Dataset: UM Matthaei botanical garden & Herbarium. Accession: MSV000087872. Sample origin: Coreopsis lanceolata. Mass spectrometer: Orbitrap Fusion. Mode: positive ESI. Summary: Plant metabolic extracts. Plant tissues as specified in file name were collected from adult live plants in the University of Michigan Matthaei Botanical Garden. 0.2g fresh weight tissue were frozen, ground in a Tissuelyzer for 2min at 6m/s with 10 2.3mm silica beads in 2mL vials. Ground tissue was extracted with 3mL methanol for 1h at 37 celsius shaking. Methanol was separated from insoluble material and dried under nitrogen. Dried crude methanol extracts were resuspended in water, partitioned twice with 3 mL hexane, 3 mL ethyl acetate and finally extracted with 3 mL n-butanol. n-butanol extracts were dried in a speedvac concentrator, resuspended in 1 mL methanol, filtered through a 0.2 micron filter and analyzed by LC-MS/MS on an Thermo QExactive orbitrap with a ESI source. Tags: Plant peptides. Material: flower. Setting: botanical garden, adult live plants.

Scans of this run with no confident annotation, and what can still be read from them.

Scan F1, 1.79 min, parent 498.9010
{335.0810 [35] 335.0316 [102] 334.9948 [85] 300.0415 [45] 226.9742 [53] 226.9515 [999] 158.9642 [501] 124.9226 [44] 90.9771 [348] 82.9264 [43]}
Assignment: Probably not a sample metabolite as such: salt cluster ion, C7H3O10F6Na6+.

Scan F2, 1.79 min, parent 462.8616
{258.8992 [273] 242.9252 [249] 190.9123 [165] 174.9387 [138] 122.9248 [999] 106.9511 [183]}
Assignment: Reads as inorganic or metal-containing ion.

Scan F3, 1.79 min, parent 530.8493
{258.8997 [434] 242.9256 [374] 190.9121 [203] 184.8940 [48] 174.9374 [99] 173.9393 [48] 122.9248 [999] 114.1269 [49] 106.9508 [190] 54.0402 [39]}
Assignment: Reads as inorganic or metal-containing ion.

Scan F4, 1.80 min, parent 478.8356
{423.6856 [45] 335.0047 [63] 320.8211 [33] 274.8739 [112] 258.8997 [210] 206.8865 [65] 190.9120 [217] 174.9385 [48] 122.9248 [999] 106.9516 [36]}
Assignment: Reads as inorganic or metal-containing ion.

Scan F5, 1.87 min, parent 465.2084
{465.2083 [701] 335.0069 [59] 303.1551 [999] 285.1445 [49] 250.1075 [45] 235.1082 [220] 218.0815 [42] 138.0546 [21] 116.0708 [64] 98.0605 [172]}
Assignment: Tentatively COC1=C(NC(CCC(N)=O)COC2OC(CO)C(O)C(O)C2O)CC(O)(CO)CC1=O or a related isomer (C19H32N2O11, [M+H]+).
Peaks:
465.2083: C19H33N2O11+ (precursor)
303.1551: C13H23N2O6+
285.1445: C13H21N2O5+
250.1075: C13H16NO4+
235.1082: C12H15N2O3+
218.0815: C12H12NO3+
116.0708: C5H10NO2+
98.0605: C5H8NO+
Structure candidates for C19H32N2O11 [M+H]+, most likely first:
COC1=C(NC(CCC(N)=O)COC2OC(CO)C(O)C(O)C2O)CC(O)(CO)CC1=O: 0.38
COC1=C(NC(CCC(N)=O)COC2C(CO)OC(O)C(O)C2O)CC(O)(CO)CC1=O: 0.18
COC1=C(NC(CO)CCC(N)=O)CC(CO)(OC2C(CO)OC(O)C(O)C2O)CC1=O: 0.03
not listed: 0.41

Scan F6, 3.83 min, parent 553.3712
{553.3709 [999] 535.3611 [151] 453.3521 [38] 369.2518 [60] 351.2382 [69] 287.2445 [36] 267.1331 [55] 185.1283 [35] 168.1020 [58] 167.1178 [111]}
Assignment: Ion C27H49N6O6+, likely [M+H]+ of C27H48N6O6; structure open.
Peaks:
553.3709: C27H49N6O6+ (precursor)
535.3611: C27H47N6O5+ (H2O lost)
351.2382: C18H31N4O3+
287.2445: C14H31N4O2+
185.1283: C9H17N2O2+
168.1020: C9H14NO2+
167.1178: C9H15N2O+
Structure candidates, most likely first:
O=C1CCC(=O)NCCCCCNC(=O)CCC(=O)NCCCCCNC(=O)CCC(=O)NCCCCCN1 as [M+H]+ (in silico): 0.16
NCCCCCNC(=O)CCC(=O)NCCCCCNC(=O)CCC(=O)NCCCCCNC(=O)CCC(=O)O as [M+H-H2O]+: 0.05
not listed: 0.79

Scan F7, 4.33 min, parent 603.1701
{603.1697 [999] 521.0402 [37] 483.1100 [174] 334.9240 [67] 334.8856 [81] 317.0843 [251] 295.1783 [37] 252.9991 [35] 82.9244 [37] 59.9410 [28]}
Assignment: Tentative composition C27H32NaO14+.
Peaks:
603.1697: C27H32NaO14+ (precursor)
483.1100: C19H24NaO13+
317.0843: C11H18NaO9+

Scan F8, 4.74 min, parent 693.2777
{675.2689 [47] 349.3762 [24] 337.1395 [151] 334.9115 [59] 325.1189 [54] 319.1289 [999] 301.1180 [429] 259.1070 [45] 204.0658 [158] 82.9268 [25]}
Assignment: Ion C35H41N4O11+, likely [M+H]+ of C35H40N4O11; structure open. Likely class: Tetrapyrroles and derivatives.
Peaks:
675.2689: C35H39N4O10+ (H2O lost)
337.1395: C16H21N2O6+
325.1189: C18H17N2O4+
319.1289: C16H19N2O5+
301.1180: C16H17N2O4+
259.1070: C14H15N2O3+
204.0658: C11H10NO3+
Structure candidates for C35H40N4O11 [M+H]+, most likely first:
COC(=O)C1C(=O)c2c([nH]c(Cc3[nH]c(C=O)c(C)c3CCO)c2C)C1c1[nH]c(C=C2NC(=O)C(C(O)CO)=C2CO)c(C)c1CCC(=O)O (in silico): 0.11
not listed: 0.89

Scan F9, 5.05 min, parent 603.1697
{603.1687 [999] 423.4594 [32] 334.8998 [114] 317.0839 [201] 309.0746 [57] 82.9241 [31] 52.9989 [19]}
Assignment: Tentative composition C27H32NaO14+.
Peaks:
603.1687: C27H32NaO14+ (precursor)
317.0839: C11H18NaO9+
52.9989: CH2NaO+
Structure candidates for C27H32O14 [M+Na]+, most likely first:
COc1cc(OC2OC(COC3OCC(O)(CO)C3O)C(O)C(O)C2O)c2c(O)c3c(=O)cc(C)oc3cc2c1C: 0.09
COc1cc2cc3oc(C)cc(=O)c3c(O)c2c(OC2OC(COC3OCC(O)(CO)C3O)C(O)C(O)C2O)c1C: 0.03
not listed: 0.88

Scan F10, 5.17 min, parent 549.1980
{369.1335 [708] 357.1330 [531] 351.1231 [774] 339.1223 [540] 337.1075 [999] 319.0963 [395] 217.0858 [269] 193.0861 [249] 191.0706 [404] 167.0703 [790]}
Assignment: Tentatively COc1cc(C2Oc3c(OC)cc(C=CC=O)cc3C2COC2OC(CO)C(O)C(O)C2O)cc(OC)c1O or a related isomer (C27H32O12, [M+H]+). Likely class: 2-arylbenzofuran flavonoids.
Peaks:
369.1335: C21H21O6+
357.1330: C20H21O6+
351.1231: C21H19O5+
339.1223: C20H19O5+
337.1075: C20H17O5+
217.0858: C13H13O3+
193.0861: C11H13O3+
191.0706: C11H11O3+
167.0703: C9H11O3+
Structure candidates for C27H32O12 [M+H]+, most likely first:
COc1cc(C2Oc3c(OC)cc(C=CC=O)cc3C2COC2OC(CO)C(O)C(O)C2O)cc(OC)c1O: 0.29
not listed: 0.71

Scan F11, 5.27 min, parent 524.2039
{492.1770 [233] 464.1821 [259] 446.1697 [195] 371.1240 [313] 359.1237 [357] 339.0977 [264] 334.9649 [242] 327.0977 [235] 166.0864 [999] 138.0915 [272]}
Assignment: Ion C27H30N3O8+, likely [M+H]+ of C27H29N3O8; structure open.
Peaks:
492.1770: C26H26N3O7+ (CH4O lost)
464.1821: C25H26N3O6+ (C2H4O2 lost)
446.1697: C25H24N3O5+ (C2H6O3 lost)
371.1240: C19H19N2O6+
359.1237: C18H19N2O6+
339.0977: C18H15N2O5+
327.0977: C17H15N2O5+
166.0864: C9H12NO2+
138.0915: C8H12NO+

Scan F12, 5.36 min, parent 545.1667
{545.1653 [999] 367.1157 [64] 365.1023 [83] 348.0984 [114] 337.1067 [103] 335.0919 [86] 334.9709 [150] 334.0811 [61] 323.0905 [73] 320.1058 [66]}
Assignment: Tentative composition C27H29O12+. This scan alone may not settle the call.
Peaks:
545.1653: C27H29O12+ (precursor)
365.1023: C21H17O6+
348.0984: C21H16O5+•
337.1067: C20H17O5+
335.0919: C20H15O5+
323.0905: C19H15O5+
320.1058: C20H16O4+•

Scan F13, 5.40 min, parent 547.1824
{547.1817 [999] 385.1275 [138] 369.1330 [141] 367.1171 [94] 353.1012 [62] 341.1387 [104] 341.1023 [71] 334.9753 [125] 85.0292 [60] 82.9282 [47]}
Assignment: Tentative composition C27H31O12+.
Peaks:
547.1817: C27H31O12+ (precursor)
385.1275: C21H21O7+
369.1330: C21H21O6+
367.1171: C21H19O6+
353.1012: C20H17O6+
341.1387: C20H21O5+
341.1023: C19H17O6+
85.0292: C4H5O2+

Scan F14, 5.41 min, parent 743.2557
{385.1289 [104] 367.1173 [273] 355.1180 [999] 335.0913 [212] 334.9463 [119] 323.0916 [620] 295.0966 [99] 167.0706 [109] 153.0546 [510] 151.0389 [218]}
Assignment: Tentative composition C37H43O16+.
Peaks:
385.1289: C21H21O7+
367.1173: C21H19O6+
355.1180: C20H19O6+
335.0913: C20H15O5+
323.0916: C19H15O5+
295.0966: C18H15O4+
167.0706: C9H11O3+
153.0546: C8H9O3+
151.0389: C8H7O3+

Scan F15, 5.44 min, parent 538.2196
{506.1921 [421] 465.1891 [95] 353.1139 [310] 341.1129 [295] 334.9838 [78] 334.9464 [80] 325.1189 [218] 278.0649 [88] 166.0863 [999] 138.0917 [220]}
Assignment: Ion C28H32N3O8+, likely [M+H]+ of C28H31N3O8; structure open.
Peaks:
506.1921: C27H28N3O7+ (CH4O lost)
353.1139: C19H17N2O5+
341.1129: C18H17N2O5+
325.1189: C18H17N2O4+
278.0649: C13H12NO6+
166.0863: C9H12NO2+
138.0917: C8H12NO+

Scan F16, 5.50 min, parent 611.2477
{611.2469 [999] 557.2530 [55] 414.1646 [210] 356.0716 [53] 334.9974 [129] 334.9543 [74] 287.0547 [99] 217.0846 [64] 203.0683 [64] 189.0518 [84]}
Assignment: Ion C31H40NaO11+, likely [M+Na]+ of C31H40O11; structure open. Likely class: Dibenzylbutane lignans. This scan alone may not settle the call.
Peaks:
611.2469: C31H40NaO11+ (precursor)
414.1646: C21H27NaO7+•
356.0716: C13H17NaO10+•
287.0547: C15H11O6+
217.0846: C11H14NaO3+
203.0683: C10H12NaO3+
189.0518: C9H10NaO3+

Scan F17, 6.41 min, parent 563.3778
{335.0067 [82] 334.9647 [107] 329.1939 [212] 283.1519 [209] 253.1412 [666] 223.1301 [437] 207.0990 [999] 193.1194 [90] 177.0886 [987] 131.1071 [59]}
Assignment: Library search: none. Ranked ion formulas (unconfirmed): C27H56NaO10+, score 0.30. Fragments with one fitting formula: 131.1071 C7H15O2+.

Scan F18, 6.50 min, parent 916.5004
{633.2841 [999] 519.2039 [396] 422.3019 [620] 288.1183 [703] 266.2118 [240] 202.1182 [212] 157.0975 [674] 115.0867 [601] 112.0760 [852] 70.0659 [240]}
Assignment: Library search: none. Formula: undetermined. Fragments with one fitting formula: 157.0975 C7H13N2O2+, 115.0867 C5H11N2O+, 112.0760 C6H10NO+, 70.0659 C4H8N+. Often a marker: 70.0659 (proline immonium); isomers are possible.

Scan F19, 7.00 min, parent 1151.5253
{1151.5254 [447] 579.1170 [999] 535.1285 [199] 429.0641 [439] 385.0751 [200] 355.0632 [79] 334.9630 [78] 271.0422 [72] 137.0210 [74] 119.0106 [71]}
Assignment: Tentative composition C55H84NaO24+. Much of the strong signal is not assigned to this ion.

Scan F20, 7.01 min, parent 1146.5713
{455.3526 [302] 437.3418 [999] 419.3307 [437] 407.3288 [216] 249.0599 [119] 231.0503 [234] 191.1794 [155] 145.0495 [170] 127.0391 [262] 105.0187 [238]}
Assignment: Ion C55H88NO24+, likely [M+NH4]+ of C55H84O24; structure open. Likely class: Prenol lipids.
Peaks:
455.3526: C30H47O3+
437.3418: C30H45O2+
419.3307: C30H43O+
249.0599: C9H13O8+
231.0503: C9H11O7+
191.1794: C14H23+
145.0495: C6H9O4+
127.0391: C6H7O3+
105.0187: C3H5O4+

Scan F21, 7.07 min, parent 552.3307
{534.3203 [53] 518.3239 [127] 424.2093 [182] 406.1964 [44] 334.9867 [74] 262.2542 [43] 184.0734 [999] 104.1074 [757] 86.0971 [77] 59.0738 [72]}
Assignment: Tentatively the lipid LPC 18:2;O2 (C26H50NO9P, [M+H]+).
Peaks:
534.3203: C26H49NO8P+ (H2O lost)
424.2093: C18H35NO8P+
262.2542: C18H32N+
184.0734: C5H15NO4P+
104.1074: C5H14NO+
86.0971: C5H12N+

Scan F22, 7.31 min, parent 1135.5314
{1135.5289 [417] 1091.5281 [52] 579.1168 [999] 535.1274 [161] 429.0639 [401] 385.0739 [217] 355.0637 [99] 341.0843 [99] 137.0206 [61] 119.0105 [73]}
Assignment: Tentative composition C55H84NaO23+. This ion alone may not settle the call. Much of the strong signal is not assigned to this ion.

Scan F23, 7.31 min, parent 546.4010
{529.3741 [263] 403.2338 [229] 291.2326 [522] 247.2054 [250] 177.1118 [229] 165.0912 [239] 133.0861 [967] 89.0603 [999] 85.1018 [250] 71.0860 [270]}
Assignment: Tentatively CCCCCCCCCc1ccc(OCCOCCOCCOCCOCCOCCOCCO)cc1 or a related isomer (C29H52O8, [M+NH4]+).
Peaks:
529.3741: C29H53O8+ (NH3 lost)
403.2338: C20H35O8+
291.2326: C19H31O2+
247.2054: C17H27O+
165.0912: C10H13O2+
85.1018: C6H13+
71.0860: C5H11+
Structure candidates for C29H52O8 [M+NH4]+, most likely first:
CCCCCCCCCc1ccc(OCCOCCOCCOCCOCCOCCOCCO)cc1: 0.21
CCCCCCC(C)(C)c1ccc(OCCOCCOCCOCCOCCOCCOCCO)cc1: 0.18
not listed: 0.61

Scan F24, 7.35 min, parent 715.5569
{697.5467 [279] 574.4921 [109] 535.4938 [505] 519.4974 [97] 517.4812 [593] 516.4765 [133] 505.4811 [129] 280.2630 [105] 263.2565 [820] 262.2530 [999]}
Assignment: Tentatively the lipid HexCer 34:2;O3 (C40H75NO9, [M+H]+). The selected precursor is its M+1 isotope peak.

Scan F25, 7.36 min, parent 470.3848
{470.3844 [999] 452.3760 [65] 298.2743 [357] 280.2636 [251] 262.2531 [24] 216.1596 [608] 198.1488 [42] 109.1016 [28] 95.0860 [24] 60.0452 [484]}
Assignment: Tentatively the lipid Cer 27:2;O4 (C27H51NO5, [M+H]+).
Peaks:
470.3844: C27H52NO5+ (precursor)
452.3760: C27H50NO4+ (H2O lost)
298.2743: C18H36NO2+
280.2636: C18H34NO+
216.1596: C11H22NO3+
198.1488: C11H20NO2+
109.1016: C8H13+
60.0452: C2H6NO+

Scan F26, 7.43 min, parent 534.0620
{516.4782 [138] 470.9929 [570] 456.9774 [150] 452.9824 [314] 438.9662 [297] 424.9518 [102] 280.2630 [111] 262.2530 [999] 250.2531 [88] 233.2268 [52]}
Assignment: Reads as inorganic or metal-containing ion.

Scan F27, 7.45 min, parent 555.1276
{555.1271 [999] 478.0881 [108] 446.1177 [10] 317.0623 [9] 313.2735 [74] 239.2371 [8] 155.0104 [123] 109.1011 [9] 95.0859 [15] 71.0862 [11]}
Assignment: Tentative composition C31H23O10+. This scan alone may not settle the call.

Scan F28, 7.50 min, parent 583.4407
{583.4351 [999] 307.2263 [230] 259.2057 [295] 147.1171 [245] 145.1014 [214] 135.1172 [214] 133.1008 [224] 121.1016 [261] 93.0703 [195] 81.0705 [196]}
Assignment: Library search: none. Ranked ion formulas (unconfirmed): C30H63O10+, score 0.82. If right, neutral C30H62O10, [M+H]+. Under C30H63O10+: fragment formulas: 307.2263 C19H31O3+, 259.2057 C18H27O+, 147.1171 C11H15+, 145.1014 C11H13+, 135.1172 C10H15+, 133.1008 C10H13+, 121.1016 C9H13+, 93.0703 C7H9+, 81.0705 C6H9+.

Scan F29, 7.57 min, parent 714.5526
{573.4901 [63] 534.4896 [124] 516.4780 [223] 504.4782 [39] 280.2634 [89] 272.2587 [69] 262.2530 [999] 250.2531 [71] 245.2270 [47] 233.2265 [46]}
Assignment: Tentatively the lipid HexCer 34:2;O3 (C40H75NO9, [M+H]+).
Peaks:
573.4901: C37H65O4+
534.4896: C34H64NO3+
516.4780: C34H62NO2+
280.2634: C18H34NO+
272.2587: C16H34NO2+
262.2530: C18H32N+
250.2531: C17H32N+
245.2270: C18H29+
233.2265: C17H29+

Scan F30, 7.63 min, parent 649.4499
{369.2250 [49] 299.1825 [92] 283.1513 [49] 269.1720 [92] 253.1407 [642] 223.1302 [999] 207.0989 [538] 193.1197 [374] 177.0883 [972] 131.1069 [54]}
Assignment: Ion C32H66NaO11+, likely [M+Na]+ of C32H66O11; structure open. This ion alone may not settle the call.
Peaks:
299.1825: C14H28NaO5+
269.1720: C13H26NaO4+
131.1069: C7H15O2+

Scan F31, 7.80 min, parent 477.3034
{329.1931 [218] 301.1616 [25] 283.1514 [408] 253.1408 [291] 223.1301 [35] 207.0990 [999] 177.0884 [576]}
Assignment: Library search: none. Formula: undetermined.

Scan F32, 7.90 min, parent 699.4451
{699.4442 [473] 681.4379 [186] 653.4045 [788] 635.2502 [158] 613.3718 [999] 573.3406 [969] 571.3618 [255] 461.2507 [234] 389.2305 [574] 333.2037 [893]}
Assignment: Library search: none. Ranked ion formulas (unconfirmed): C43H57F2N4O2+, score 0.16. Mass differences fit C2H6O to 653.4045.

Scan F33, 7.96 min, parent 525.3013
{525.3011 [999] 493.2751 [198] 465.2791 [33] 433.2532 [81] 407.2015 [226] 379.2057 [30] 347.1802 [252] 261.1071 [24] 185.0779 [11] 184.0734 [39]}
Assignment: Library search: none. Formula: undetermined. Mass differences fit CH4O to 493.2751, C2H4O2 to 465.2791.

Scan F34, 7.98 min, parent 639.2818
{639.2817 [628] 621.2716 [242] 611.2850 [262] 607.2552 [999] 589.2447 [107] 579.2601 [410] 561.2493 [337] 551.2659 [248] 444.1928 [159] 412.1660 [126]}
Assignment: Ion C36H39N4O7+, likely [M+H]+ of C36H38N4O7; structure open.
Peaks:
639.2817: C36H39N4O7+ (precursor)
621.2716: C36H37N4O6+ (H2O lost)
611.2850: C35H39N4O6+ (CO lost)
607.2552: C35H35N4O6+ (CH4O lost)
589.2447: C35H33N4O5+ (CH6O2 lost)
579.2601: C34H35N4O5+ (C2H4O2 lost)
561.2493: C34H33N4O4+ (C2H6O3 lost)
551.2659: C33H35N4O4+ (C3H4O3 lost)
444.1928: C26H26N3O4+
412.1660: C25H22N3O3+
Structure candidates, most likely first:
C=CC1=C(C)C(C=C2N=C(C3=c4[nH]c(=Cc5[nH]c(C=O)c(C)c5CC)c(C)c4C(=O)C3C(=O)OC)C(CCC(=O)OC)C2C)=NC1=O as [M+H]+: 0.27
C=CC1=C(C)C(=Cc2[nH]c(C3c4[nH]c(Cc5[nH]c(C=O)c(C)c5CCO)c(C)c4C(=O)C3C(=O)OC)c(CCC(=O)OC)c2C)NC1=O as [M+H-H2O]+: 0.04
not listed: 0.69
